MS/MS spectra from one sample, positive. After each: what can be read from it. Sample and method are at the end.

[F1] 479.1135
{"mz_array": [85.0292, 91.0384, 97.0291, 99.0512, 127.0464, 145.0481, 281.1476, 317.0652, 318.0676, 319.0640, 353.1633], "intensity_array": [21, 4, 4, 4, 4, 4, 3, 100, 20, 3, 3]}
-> Tentative composition C22H23O12+. A better scan would help confirm this. Confidence 0.71. Observed at 6.6 min.
Peak assignments: 85.0292: C4H5O2+; 91.0384: C3H7O3+; 97.0291: C5H5O2+; 145.0481: C6H9O4+; 317.0652: C16H13O7+ (loss of C6H10O5)

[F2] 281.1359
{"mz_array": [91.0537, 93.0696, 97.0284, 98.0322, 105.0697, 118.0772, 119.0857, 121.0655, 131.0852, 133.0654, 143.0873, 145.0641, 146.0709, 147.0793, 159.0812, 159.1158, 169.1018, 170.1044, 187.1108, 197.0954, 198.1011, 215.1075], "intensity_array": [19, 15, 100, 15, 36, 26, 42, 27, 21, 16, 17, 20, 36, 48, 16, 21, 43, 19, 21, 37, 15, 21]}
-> Tentative composition C15H21O5+. Confidence 0.83. Observed at 6.9 min.
Peak assignments: 91.0537: C7H7+ (loss of C8H14O5); 93.0696: C7H9+ (loss of C8H12O5); 97.0284: C5H5O2+ (loss of C10H16O3); 105.0697: C8H9+ (loss of C7H12O5); 119.0857: C9H11+ (loss of C6H10O5); 121.0655: C8H9O+ (loss of C7H12O4); 131.0852: C10H11+ (loss of C5H10O5); 133.0654: C9H9O+ (loss of C6H12O4); 143.0873: C11H11+ (loss of C4H10O5); 145.0641: C10H9O+ (loss of C5H12O4); 147.0793: C10H11O+ (loss of C5H10O4); 159.0812: C11H11O+ (loss of C4H10O4); 159.1158: C12H15+ (loss of C3H6O5); 169.1018: C13H13+ (loss of C2H8O5); 187.1108: C13H15O+ (loss of C2H6O4); 197.0954: C14H13O+ (loss of CH8O4); 215.1075: C14H15O2+ (loss of CH6O3)

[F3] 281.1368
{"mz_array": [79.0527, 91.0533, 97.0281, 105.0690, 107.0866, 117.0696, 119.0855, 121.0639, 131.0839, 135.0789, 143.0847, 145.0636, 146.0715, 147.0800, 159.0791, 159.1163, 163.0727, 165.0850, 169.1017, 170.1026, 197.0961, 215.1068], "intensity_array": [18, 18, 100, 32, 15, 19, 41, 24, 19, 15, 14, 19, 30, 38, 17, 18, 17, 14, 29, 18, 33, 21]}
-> Tentative composition C15H21O5+. Confidence 0.83. Observed at 6.9 min.
Peak assignments: 79.0527: C6H7+; 91.0533: C7H7+ (loss of C8H14O5); 97.0281: C5H5O2+ (loss of C10H16O3); 105.0690: C8H9+ (loss of C7H12O5); 107.0866: C8H11+ (loss of C7H10O5); 117.0696: C9H9+ (loss of C6H12O5); 119.0855: C9H11+ (loss of C6H10O5); 121.0639: C8H9O+ (loss of C7H12O4); 131.0839: C10H11+ (loss of C5H10O5); 135.0789: C9H11O+ (loss of C6H10O4); 143.0847: C11H11+ (loss of C4H10O5); 145.0636: C10H9O+ (loss of C5H12O4); 147.0800: C10H11O+ (loss of C5H10O4); 159.0791: C11H11O+ (loss of C4H10O4); 159.1163: C12H15+ (loss of C3H6O5); 169.1017: C13H13+ (loss of C2H8O5); 197.0961: C14H13O+ (loss of CH8O4); 215.1068: C14H15O2+ (loss of CH6O3)

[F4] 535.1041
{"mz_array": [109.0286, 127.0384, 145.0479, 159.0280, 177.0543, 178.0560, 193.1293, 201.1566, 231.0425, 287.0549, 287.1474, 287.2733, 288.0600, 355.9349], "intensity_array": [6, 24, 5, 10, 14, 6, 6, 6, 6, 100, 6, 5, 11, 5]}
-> [M+H]+ of C24H22O14; a weak lead is UNII-Y21Y84KXUM, O=C(O)CC(=O)OCC1OC(Oc2c(-c3ccc(O)cc3)oc3cc(O)cc(O)c3c2=O)C(O)C(O)C1O or something close to it. A better scan would help confirm this. Confidence 0.62. Observed at 6.9 min.
Possible structures for C24H22O14 [M+H]+ (probability): UNII-Y21Y84KXUM, O=C(O)CC(=O)OCC1OC(Oc2c(-c3ccc(O)cc3)oc3cc(O)cc(O)c3c2=O)C(O)C(O)C1O: 0.62; not listed: 0.38
Peak assignments: 109.0286: C6H5O2+; 127.0384: C6H7O3+; 145.0479: C6H9O4+; 159.0280: C6H7O5+; 177.0543: C10H9O3+; 287.0549: C15H11O6+

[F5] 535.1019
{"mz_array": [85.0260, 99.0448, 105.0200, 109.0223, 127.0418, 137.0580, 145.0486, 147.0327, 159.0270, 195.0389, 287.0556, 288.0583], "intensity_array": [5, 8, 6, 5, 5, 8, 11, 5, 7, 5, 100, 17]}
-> [M+H]+ of C24H22O14; a weak lead is UNII-Y21Y84KXUM, O=C(O)CC(=O)OCC1OC(Oc2c(-c3ccc(O)cc3)oc3cc(O)cc(O)c3c2=O)C(O)C(O)C1O or something close to it. A better scan would help confirm this. Confidence 0.55. Observed at 6.9 min.
Possible structures for C24H22O14 [M+H]+ (probability): UNII-Y21Y84KXUM, O=C(O)CC(=O)OCC1OC(Oc2c(-c3ccc(O)cc3)oc3cc(O)cc(O)c3c2=O)C(O)C(O)C1O: 0.55; not listed: 0.45
Peak assignments: 99.0448: C5H7O2+; 105.0200: C3H5O4+; 137.0580: C8H9O2+; 145.0486: C6H9O4+; 159.0270: C6H7O5+; 287.0556: C15H11O6+

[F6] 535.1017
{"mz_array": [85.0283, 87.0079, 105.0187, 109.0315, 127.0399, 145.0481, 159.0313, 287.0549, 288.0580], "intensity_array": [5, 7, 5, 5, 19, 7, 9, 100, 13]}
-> Tentative composition C24H23O14+. A better scan would help confirm this. Confidence 0.68. Observed at 6.9 min.
Possible structures for C24H22O14 [M+H]+ (probability): UNII-Y21Y84KXUM, O=C(O)CC(=O)OCC1OC(Oc2c(-c3ccc(O)cc3)oc3cc(O)cc(O)c3c2=O)C(O)C(O)C1O: 0.47; not listed: 0.53
Peak assignments: 85.0283: C4H5O2+; 87.0079: C3H3O3+; 105.0187: C3H5O4+; 127.0399: C6H7O3+; 145.0481: C6H9O4+; 287.0549: C15H11O6+

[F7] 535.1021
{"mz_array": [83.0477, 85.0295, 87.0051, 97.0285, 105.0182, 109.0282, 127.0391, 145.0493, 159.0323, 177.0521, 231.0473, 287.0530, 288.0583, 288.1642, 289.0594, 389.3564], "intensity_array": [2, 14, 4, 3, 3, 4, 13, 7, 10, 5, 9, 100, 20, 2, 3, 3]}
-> Tentative composition C24H23O14+. A better scan would help confirm this. Confidence 0.63. Observed at 6.9 min.
Possible structures for C24H22O14 [M+H]+ (probability): UNII-Y21Y84KXUM, O=C(O)CC(=O)OCC1OC(Oc2c(-c3ccc(O)cc3)oc3cc(O)cc(O)c3c2=O)C(O)C(O)C1O: 0.40; not listed: 0.60
Peak assignments: 85.0295: C4H5O2+; 127.0391: C6H7O3+; 145.0493: C6H9O4+; 231.0473: C9H11O7+; 287.0530: C15H11O6+

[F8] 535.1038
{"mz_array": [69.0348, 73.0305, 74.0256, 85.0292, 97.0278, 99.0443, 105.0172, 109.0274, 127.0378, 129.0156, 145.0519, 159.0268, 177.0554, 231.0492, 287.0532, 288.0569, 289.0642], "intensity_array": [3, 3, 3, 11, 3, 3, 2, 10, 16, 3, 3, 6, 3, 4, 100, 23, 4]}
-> [M+H]+ of C24H22O14; a weak lead is UNII-Y21Y84KXUM, O=C(O)CC(=O)OCC1OC(Oc2c(-c3ccc(O)cc3)oc3cc(O)cc(O)c3c2=O)C(O)C(O)C1O or something close to it. A better scan would help confirm this. Confidence 0.51. Observed at 6.9 min.
Possible structures for C24H22O14 [M+H]+ (probability): UNII-Y21Y84KXUM, O=C(O)CC(=O)OCC1OC(Oc2c(-c3ccc(O)cc3)oc3cc(O)cc(O)c3c2=O)C(O)C(O)C1O: 0.51; not listed: 0.49
Peak assignments: 85.0292: C4H5O2+; 109.0274: C6H5O2+; 127.0378: C6H7O3+; 159.0268: C6H7O5+; 231.0492: C9H11O7+; 287.0532: C15H11O6+

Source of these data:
Organism: Eremophila compacta
Instrument: micrOTOF-Q II
Phylogenetic clade: h10
Setting: eremean
Material: leaf extract
Data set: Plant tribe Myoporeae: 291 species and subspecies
Keywords: Eremophila, Scrophulariaceae, Myoporeae, diterpenoid, serrulatane, viscidane
